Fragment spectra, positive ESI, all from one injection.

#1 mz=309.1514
strong (>30%): 309.1476 [precursor]
medium (5-30%): 133.0637 [C9H9O+] 137.0612 147.0408 161.0590 [C10H9O2+] 162.0652 163.0736 [C10H11O2+] 185.0960 [C13H13O+] 235.0712 277.1187 [C19H17O2+]
What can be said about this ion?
Ion formula probably C20H21O3+. A better scan would help confirm this. Estimated probability 0.72. It comes off at 286 s.

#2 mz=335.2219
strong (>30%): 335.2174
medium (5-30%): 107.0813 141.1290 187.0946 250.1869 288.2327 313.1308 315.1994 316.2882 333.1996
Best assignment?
Ion formula probably C20H31O4+. A better scan would help confirm this. It comes off at 290 s.

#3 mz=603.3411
strong (>30%): 227.1270 [C12H19O4+] 397.2208 [C21H33O7+] 415.2306 [C21H35O8+] 567.3197 [C30H47O10+] 585.3251 [C30H49O11+]
medium (5-30%): 398.2232 416.2336 549.3000 [C30H45O9+] 568.3182 586.3239
Best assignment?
Ion formula probably C30H51O12+. It comes off at 313 s.

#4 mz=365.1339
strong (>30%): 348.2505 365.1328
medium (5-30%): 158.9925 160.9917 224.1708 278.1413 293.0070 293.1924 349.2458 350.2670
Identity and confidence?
Ion formula probably C20H22NaO5+. Another ion of the same compound would help confirm this. It comes off at 303 s.

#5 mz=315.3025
strong (>30%): 254.2466 [C16H32NO+] 315.2989 [precursor]
medium (5-30%): 105.0327 133.0965 [C5H13N2O2+] 149.0577 255.2483 280.2616 [C18H34NO+] 298.2718 [C18H36NO2+] 299.2740
weak (<5%): 281.2457
Annotation?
Ion formula probably C18H39N2O2+. Estimated probability 0.58. It comes off at 299 s.
Chance of each structure for C18H38N2O2 [M+H]+: N-[2-(2-aminoethoxy)ethyl]tetradecanamide, CCCCCCCCCCCCCC(=O)NCCOCCN (13%); 4-amino-3-hydroxy-N-tetradecylbutanamide, CCCCCCCCCCCCCCNC(=O)CC(O)CN (5%); something else (82%)

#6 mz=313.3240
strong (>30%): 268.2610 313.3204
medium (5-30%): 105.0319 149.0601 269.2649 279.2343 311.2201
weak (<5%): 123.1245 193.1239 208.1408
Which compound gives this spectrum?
Ion formula probably C19H41N2O+. A better scan would help confirm this. It comes off at 310 s.

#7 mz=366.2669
strong (>30%): 348.2520 [C21H34NO3+] 349.2559 366.2617 [precursor]
medium (5-30%): 147.1136 170.0793 [C8H12NO3+] 188.0449 212.1275 [C11H18NO3+] 349.2013 350.2542 363.9157
What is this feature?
Ion formula probably C21H36NO4+. A better scan would help confirm this. Estimated probability 0.70. It comes off at 298 s.

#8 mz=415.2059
strong (>30%): 119.0847 [C9H11+]
medium (5-30%): 107.0833 115.0517 120.0902 133.0638 [C9H9O+] 135.0797 [C9H11O+] 136.0827 227.1286 [C12H19O4+] 310.1510 401.2162
What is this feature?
Ion formula probably C22H32NaO6+. Estimated probability 0.81. It comes off at 312 s.
Chance of each structure for C22H32O6 [M+Na]+: CC(=O)OC1(C)C(OC(=O)C2(C)OC2C)CCC2(C)CC(=O)C(=C(C)C)CC21 (14%); something else (86%)

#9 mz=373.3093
strong (>30%): 254.2464 [C16H32NO+] 373.3059 [precursor]
medium (5-30%): 255.2492
weak (<5%): 159.0803 256.2570 327.3004 345.7497 356.2065 370.3072 371.1752
What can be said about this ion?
[M+H]+ of C20H40N2O4; a weak lead is CCCCCCCCCCCCCC(=O)NCCN(CCO)CC(=O)O or something close to it. A better scan would help confirm this. Estimated probability 0.57. It comes off at 307 s.
Chance of each structure for C20H40N2O4 [M+H]+: CCCCCCCCCCCCCC(=O)NCCN(CCO)CC(=O)O (57%); something else (43%)

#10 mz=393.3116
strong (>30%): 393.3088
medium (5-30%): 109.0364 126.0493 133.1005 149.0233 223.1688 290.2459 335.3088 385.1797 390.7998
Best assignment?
Ion formula probably C21H42N2NaO3+. Another ion of the same compound would help confirm this. It comes off at 310 s.

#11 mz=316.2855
strong (>30%): 280.2603 [C18H34NO+]
medium (5-30%): 105.0318 149.0575 214.2206 250.2509 [C17H32N+] 262.2548 278.2464 281.2660 292.0651 298.2729 [C18H36NO2+]
Annotation?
Ion formula probably C18H38NO3+. Estimated probability 0.60. It comes off at 283 s.

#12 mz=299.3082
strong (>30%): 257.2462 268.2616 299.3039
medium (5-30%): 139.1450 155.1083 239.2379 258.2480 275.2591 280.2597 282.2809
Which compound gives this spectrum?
Ion formula probably C18H39N2O+. A better scan would help confirm this. Much of the strong signal is not assigned to this ion. It comes off at 309 s.

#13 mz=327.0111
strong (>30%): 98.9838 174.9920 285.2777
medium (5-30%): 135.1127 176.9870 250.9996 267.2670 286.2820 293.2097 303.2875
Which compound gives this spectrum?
Ion formula probably C9H19Cl3O4P+. It comes off at 294 s.

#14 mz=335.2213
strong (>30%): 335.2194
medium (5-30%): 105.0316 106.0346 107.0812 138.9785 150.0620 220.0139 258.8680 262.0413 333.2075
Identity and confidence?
Ion formula probably C20H31O4+. A better scan would help confirm this. It comes off at 314 s.

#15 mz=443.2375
strong (>30%): 399.1686 [C25H23N2O3+] 443.2318 [precursor]
medium (5-30%): 204.9635 301.1384 338.3199 355.1020 385.1801 [C26H25O3+] 400.1713 401.1682 413.1857 [C26H25N2O3+]
What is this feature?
Ion formula probably C28H31N2O3+. Estimated probability 0.67. It comes off at 295 s.

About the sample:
Source: Homo sapiens
MS platform: maXis
Sample metadata: material: skin swab
Project: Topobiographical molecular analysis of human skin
